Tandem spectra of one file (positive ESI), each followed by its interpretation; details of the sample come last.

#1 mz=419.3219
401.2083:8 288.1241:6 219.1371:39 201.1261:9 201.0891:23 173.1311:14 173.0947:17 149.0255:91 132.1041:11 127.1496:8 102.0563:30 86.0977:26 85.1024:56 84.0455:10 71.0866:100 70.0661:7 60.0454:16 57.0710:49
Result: Low-mass fragments fit 85.1024 C6H13+, 84.0455 C4H6NO+, 71.0866 C5H11+, 70.0661 C4H8N+, 60.0454 C2H6NO+, 57.0710 C4H9+. Observed at 200 s.

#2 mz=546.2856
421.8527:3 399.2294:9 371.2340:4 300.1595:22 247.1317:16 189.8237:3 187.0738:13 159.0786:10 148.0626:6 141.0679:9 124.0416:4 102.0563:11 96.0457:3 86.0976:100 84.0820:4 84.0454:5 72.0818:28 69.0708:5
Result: Low-mass fragments fit 86.0976 C5H12N+, 84.0454 C4H6NO+, 72.0818 C4H10N+. Possible markers: 86.0976 (leucine or isoleucine immonium). Observed at 209 s.

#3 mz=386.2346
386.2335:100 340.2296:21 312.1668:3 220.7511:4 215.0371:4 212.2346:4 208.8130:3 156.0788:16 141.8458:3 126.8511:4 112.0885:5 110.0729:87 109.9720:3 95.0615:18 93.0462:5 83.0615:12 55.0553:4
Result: Losses from the precursor: CH2O2 to 340.2296. Low-mass fragments fit 95.0615 C5H7N2+, 83.0615 C4H7N2+. Observed at 205 s.

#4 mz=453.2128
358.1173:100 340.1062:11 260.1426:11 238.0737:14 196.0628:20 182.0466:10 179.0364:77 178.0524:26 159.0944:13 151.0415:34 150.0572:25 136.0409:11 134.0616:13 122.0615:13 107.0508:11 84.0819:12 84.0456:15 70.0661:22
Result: Low-mass fragments fit 84.0819 C5H10N+, 84.0456 C4H6NO+, 70.0661 C4H8N+. Possible markers: 84.0456 (glutamate or glutamine fragment), 70.0661 (proline immonium). Observed at 204 s.

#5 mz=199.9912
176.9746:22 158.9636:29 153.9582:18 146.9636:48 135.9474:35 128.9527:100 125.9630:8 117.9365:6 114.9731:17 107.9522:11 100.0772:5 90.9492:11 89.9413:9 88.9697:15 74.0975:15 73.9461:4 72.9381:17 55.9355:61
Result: Likely inorganic or metal-containing ion. Estimated probability 0.80. Observed at 200 s.

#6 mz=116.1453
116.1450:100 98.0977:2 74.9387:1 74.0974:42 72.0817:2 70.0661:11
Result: Losses from the precursor: C3H6 to 74.0974. Low-mass fragments fit 74.0974 C4H12N+. Observed at 203 s.

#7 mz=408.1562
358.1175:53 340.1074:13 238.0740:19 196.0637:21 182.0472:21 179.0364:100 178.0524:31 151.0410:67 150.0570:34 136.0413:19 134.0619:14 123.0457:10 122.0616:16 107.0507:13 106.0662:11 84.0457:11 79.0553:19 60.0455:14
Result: Low-mass fragments fit 106.0662 C7H8N+, 79.0553 C6H7+, 60.0455 C2H6NO+. Observed at 206 s.

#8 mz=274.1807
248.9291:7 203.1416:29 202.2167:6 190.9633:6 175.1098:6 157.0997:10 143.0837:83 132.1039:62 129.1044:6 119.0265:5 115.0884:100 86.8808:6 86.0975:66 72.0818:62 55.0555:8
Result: Low-mass fragments fit 86.0975 C5H12N+, 72.0818 C4H10N+, 55.0555 C4H7+. Possible markers: 86.0975 (leucine or isoleucine immonium). Observed at 200 s.

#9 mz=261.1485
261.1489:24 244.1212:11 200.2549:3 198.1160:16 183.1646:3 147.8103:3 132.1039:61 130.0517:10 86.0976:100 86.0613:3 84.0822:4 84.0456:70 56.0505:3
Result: Losses from the precursor: NH3 to 244.1212. Low-mass fragments fit 86.0976 C5H12N+, 84.0456 C4H6NO+. Possible markers: 86.0976 (leucine or isoleucine immonium), 84.0456 (glutamate or glutamine fragment). Observed at 204 s.

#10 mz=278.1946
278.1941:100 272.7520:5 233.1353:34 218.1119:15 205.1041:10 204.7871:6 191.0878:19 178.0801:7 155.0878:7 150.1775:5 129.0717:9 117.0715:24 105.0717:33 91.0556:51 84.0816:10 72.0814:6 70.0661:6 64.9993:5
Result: Ion formula probably C17H28NS+. Observed at 209 s.

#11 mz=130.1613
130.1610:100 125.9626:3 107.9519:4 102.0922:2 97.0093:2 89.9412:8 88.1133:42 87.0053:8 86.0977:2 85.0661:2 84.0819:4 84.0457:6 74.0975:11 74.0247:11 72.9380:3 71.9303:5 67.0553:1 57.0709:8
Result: Losses from the precursor: C3H6 to 88.1133, C4H8 to 74.0975. Low-mass fragments fit 88.1133 C5H14N+, 74.0975 C4H12N+, 57.0709 C4H9+. Observed at 205 s.

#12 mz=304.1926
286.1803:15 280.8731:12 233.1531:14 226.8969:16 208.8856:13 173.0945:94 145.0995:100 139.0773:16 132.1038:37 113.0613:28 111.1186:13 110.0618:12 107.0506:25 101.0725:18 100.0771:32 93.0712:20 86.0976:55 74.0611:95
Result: Losses from the precursor: H2O to 286.1803. Low-mass fragments fit 86.0976 C5H12N+, 74.0611 C3H8NO+. Possible markers: 86.0976 (leucine or isoleucine immonium). Observed at 200 s.

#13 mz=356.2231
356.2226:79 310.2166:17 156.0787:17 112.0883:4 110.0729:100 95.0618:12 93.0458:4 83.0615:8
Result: Losses from the precursor: CH2O2 to 310.2166. Low-mass fragments fit 83.0615 C4H7N2+. Observed at 208 s.

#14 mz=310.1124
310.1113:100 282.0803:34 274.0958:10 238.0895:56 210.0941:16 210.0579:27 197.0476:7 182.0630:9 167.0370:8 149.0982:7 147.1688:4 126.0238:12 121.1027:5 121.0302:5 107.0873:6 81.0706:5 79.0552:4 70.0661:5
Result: Ion formula probably C15H20NO4S+. Estimated probability 0.63. Observed at 206 s.
Peak formulas, by exact mass: 310.1113 C15H20NO4S+ precursor | 282.0803 C13H16NO4S+ (loss of C2H4) | 238.0895 C12H16NO2S+ (loss of C3H4O2) | 210.0941 C11H16NOS+ (loss of C4H4O3) | 210.0579 C10H12NO2S+ (loss of C5H8O2) | 197.0476 C12H7NO2+• | 182.0630 C9H12NOS+ (loss of C6H8O3) | 167.0370 C5H11O4S+ (loss of C10H9N) | 81.0706 C6H9+ | 79.0552 C6H7+ | 70.0661 C4H8N+

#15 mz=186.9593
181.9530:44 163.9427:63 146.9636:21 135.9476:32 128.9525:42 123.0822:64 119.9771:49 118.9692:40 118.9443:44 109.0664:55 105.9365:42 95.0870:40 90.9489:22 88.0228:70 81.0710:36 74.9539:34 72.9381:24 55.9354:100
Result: Likely inorganic or metal-containing ion. Estimated probability 0.80. Observed at 207 s.

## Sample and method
Organism: Mus musculus
MS platform: Q Exactive
Title: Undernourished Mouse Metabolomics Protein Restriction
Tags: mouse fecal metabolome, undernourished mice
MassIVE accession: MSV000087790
